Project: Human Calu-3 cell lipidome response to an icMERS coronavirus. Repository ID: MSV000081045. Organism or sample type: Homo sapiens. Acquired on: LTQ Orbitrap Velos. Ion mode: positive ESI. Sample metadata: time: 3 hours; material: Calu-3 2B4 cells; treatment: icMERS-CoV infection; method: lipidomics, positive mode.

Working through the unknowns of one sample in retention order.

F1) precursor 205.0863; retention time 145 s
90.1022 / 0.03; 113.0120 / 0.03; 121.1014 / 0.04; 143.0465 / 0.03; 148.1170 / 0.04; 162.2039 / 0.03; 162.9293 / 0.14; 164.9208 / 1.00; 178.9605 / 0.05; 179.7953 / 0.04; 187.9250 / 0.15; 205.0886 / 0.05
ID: Likely inorganic or metal-containing ion. Confidence 0.80.

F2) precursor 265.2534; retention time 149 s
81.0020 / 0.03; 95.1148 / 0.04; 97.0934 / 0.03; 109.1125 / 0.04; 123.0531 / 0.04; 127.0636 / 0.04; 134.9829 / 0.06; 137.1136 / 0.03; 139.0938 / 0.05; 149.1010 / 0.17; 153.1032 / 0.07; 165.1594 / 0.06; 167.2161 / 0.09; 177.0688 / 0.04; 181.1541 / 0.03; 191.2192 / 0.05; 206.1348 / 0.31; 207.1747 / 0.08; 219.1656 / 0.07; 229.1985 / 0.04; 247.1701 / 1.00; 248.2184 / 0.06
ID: Ion formula probably C18H33O+. This scan alone may not settle the call. Some main peaks are unassigned, so the spectrum may be mixed.

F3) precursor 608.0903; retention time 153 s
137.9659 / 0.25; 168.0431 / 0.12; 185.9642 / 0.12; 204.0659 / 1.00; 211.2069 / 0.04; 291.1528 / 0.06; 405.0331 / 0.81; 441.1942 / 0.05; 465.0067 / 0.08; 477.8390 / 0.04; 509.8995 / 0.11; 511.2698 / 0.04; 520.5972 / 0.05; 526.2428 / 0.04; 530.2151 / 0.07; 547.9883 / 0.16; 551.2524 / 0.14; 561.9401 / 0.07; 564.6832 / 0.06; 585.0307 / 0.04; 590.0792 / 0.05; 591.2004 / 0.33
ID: Ion formula probably C17H28N3O17P2+. Confidence 0.84.
Peak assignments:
  590.0792 C17H26N3O16P2+ (loss of H2O)
  405.0331 C13H14N2O11P+
  168.0431 C4H11NO4P+

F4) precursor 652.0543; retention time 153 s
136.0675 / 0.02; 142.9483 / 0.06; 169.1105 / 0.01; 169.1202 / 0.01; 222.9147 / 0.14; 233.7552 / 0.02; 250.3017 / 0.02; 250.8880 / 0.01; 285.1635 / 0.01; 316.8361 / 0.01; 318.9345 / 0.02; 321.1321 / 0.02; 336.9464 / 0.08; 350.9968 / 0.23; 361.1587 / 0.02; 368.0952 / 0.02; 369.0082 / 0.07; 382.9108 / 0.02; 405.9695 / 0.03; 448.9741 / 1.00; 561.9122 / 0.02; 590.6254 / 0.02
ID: Likely inorganic or metal-containing ion. Confidence 0.80.

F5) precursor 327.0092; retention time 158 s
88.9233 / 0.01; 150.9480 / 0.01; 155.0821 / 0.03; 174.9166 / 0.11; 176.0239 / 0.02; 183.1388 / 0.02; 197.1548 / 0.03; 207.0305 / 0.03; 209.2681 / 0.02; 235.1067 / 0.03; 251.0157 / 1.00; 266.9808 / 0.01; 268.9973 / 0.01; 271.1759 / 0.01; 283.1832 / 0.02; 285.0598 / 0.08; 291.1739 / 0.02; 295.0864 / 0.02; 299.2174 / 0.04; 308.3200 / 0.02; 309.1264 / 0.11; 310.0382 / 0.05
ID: Ion formula probably C9H19Cl3O4P+. This scan alone may not settle the call. Some main peaks are unassigned, so the spectrum may be mixed.

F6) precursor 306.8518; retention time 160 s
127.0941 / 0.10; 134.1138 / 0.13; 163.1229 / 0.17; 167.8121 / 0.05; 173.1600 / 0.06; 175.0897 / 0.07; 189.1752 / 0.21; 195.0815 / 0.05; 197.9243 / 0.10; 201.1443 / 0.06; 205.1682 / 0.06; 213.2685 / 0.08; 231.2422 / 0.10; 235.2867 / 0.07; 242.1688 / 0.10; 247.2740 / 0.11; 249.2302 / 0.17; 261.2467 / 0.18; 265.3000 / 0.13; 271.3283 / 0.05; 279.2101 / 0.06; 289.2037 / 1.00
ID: Likely inorganic or metal-containing ion. This scan alone may not settle the call. Confidence 0.78.

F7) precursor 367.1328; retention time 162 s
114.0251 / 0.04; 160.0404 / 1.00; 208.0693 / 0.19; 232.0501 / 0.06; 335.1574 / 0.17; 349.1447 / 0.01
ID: Tentatively COC(=O)C(NC(=O)Cc1ccccc1)C1NC(C(=O)O)C(C)(C)S1 (C17H22N2O5S, [M+H]+). This scan alone may not settle the call. Confidence 0.67.
Peak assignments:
  160.0404 C9H6NO2+
Possible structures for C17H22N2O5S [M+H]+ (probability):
  0.67 COC(=O)C(NC(=O)Cc1ccccc1)C1NC(C(=O)O)C(C)(C)S1
  0.33 other

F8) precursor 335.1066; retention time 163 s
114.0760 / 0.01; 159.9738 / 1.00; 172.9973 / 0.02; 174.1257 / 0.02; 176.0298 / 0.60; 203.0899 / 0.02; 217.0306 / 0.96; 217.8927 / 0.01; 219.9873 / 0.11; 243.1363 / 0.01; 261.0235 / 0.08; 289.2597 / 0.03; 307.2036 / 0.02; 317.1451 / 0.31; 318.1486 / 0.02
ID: Ion formula probably C16H19N2O4S+. This scan alone may not settle the call.

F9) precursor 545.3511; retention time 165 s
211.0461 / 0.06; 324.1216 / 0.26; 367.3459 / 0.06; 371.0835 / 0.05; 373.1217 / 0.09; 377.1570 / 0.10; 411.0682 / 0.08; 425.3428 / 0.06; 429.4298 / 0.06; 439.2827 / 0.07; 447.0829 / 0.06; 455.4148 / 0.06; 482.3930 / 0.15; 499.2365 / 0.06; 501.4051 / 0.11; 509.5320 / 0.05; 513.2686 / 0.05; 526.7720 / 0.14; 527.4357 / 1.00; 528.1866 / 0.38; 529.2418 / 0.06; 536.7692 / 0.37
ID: Ion formula probably C31H50N2O4P+. This ion alone may not settle the call. Some main peaks are unassigned, so the spectrum may be mixed.

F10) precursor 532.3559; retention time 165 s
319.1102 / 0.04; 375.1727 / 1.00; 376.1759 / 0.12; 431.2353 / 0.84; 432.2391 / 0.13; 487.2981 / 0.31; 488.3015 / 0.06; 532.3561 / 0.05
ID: Mass differences fit C2H7N to 487.2981. Formula candidates: C31H51NO4P+, score 0.11. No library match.

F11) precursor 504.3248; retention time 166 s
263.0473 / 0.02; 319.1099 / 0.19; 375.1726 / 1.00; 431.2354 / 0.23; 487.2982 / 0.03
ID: C29H47NO4P+; most likely C29H43O4P as [M+NH4]+. No structure assigned. Confidence 0.74.
Peak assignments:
  431.2354 C25H36O4P+ (loss of C4H11N)
  375.1726 C21H28O4P+
  319.1099 C17H20O4P+
Possible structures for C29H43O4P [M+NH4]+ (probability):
  0.37 CC(C)(C)c1cc2c(c(C(C)(C)C)c1)OP(=O)(O)Oc1c(cc(C(C)(C)C)cc1C(C)(C)C)C2
  0.63 other

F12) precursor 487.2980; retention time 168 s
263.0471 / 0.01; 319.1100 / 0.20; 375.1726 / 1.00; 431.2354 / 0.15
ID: Tentatively CC(C)(C)c1cc2c(c(C(C)(C)C)c1)OP(=O)(O)Oc1c(cc(C(C)(C)C)cc1C(C)(C)C)C2 (C29H43O4P, [M+H]+). Class: Organic phosphoric acids and derivatives. Confidence 0.54.
Peak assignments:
  431.2354 C25H36O4P+ (loss of C4H8)
  375.1726 C21H28O4P+
  319.1100 C17H20O4P+
Possible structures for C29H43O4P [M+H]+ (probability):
  0.54 CC(C)(C)c1cc2c(c(C(C)(C)C)c1)OP(=O)(O)Oc1c(cc(C(C)(C)C)cc1C(C)(C)C)C2
  0.04 CC(C)(C)c1ccc2c(C(C)(C)C)c1Cc1c(C(C)(C)C)ccc(c1C(C)(C)C)OP(=O)(O)O2
  0.04 COP1(=O)Oc2c(cc(C(C)(C)C)cc2C(C)(C)C)-c2cc(C(C)(C)C)cc(C(C)(C)C)c2O1
  0.04 CC(C)(C)c1cc2c(c(C(C)(C)C)c1)Cc1c(cc(C(C)(C)C)cc1C(C)(C)C)OP(=O)(O)O2
  0.34 other

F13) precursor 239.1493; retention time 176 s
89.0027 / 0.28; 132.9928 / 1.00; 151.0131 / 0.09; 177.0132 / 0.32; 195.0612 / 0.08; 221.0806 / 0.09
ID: The ion is C10H23O6+. This scan alone may not settle the call. Some main peaks are unassigned, so the spectrum may be mixed.

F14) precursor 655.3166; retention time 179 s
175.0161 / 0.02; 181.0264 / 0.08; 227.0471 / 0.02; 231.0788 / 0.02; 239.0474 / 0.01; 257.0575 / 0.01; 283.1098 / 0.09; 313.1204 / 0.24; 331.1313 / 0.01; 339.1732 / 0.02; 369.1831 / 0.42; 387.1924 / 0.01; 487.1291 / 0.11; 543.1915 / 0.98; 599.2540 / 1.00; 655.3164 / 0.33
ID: Mass differences fit C4H8 to 599.2540. Formula candidates: C40H44N2NaO5+, score 0.20. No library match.

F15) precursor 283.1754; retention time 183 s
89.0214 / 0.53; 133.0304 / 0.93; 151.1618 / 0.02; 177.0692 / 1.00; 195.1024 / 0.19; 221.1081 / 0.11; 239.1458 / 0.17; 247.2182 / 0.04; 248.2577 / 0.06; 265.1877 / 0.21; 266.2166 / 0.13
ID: Ion formula probably C12H27O7+. This scan alone may not settle the call. Some main peaks are unassigned, so the spectrum may be mixed.

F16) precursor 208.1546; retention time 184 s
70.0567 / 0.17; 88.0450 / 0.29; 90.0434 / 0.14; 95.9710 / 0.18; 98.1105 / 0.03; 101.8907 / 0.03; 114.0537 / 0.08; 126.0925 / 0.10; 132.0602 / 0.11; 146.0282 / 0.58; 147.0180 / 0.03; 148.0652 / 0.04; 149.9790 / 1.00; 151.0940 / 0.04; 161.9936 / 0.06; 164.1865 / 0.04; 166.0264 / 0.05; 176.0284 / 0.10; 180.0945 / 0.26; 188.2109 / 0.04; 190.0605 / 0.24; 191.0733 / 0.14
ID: Ion formula probably C9H22NO4+. This scan alone may not settle the call. Some main peaks are unassigned, so the spectrum may be mixed.

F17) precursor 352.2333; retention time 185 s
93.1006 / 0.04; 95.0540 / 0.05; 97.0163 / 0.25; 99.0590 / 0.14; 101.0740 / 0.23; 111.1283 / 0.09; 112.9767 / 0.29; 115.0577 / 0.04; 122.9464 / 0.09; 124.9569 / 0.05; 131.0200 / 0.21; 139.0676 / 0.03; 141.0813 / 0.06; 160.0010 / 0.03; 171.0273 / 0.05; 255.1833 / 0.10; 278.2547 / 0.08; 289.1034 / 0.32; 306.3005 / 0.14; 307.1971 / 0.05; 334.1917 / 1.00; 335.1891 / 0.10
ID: The ion is C16H34NO7+. This scan alone may not settle the call. Some main peaks are unassigned, so the spectrum may be mixed.

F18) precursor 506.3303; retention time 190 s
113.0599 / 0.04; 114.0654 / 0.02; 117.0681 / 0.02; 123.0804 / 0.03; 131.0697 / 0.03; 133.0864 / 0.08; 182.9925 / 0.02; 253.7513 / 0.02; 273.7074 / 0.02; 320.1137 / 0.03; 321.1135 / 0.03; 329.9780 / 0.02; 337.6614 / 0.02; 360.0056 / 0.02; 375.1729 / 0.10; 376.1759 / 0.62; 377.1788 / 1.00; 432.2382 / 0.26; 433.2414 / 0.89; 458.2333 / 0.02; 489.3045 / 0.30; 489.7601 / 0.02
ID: Mass differences fit NH3 to 489.3045. Fragments with one fitting formula: 133.0864 C6H13O3+. No formula scored well. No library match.

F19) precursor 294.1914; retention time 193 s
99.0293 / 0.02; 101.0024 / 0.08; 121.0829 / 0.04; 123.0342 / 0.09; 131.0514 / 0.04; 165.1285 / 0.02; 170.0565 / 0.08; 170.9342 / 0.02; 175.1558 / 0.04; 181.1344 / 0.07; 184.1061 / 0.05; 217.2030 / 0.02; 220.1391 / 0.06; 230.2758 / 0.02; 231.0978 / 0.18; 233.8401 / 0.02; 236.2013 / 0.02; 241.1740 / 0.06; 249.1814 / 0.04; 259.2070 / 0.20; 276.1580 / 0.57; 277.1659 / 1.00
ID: Ion formula probably C13H28NO6+. This scan alone may not settle the call. Confidence 0.77.
Peak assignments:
  277.1659 C13H25O6+ (loss of NH3)

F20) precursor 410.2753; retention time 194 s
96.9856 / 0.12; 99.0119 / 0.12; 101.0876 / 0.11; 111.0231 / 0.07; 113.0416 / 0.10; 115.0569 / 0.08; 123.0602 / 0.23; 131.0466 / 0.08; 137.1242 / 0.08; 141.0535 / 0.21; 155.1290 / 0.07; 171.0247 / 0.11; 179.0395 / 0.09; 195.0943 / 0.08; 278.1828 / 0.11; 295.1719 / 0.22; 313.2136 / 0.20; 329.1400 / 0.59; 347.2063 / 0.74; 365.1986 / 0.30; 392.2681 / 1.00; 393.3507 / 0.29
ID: Ion formula probably C19H40NO8+. This scan alone may not settle the call. Some main peaks are unassigned, so the spectrum may be mixed.

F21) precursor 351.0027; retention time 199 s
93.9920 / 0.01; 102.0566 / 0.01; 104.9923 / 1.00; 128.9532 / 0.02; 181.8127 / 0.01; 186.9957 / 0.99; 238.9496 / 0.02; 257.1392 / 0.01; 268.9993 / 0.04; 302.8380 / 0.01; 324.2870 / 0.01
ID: Probably not a sample metabolite as such: salt cluster ion, C8H12O8Na5+. Confidence 0.97.

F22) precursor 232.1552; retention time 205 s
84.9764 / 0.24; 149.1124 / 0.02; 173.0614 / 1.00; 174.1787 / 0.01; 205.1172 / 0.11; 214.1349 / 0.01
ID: Ion formula probably C11H22NO4+. This scan alone may not settle the call. Some main peaks are unassigned, so the spectrum may be mixed.
